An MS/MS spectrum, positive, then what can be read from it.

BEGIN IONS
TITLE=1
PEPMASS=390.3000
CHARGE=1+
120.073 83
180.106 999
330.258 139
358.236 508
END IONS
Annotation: Tentative composition C24H40NO3+. Some main peaks are unassigned, so the spectrum may be mixed. Retention time: 9.2 min.

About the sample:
Species: Homo sapiens
Acquired on: LTQ Velos ETD
Method: lipidomics LC-MS/MS positive mode
Clinical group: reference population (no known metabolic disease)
Material: cerebrospinal fluid
Dataset: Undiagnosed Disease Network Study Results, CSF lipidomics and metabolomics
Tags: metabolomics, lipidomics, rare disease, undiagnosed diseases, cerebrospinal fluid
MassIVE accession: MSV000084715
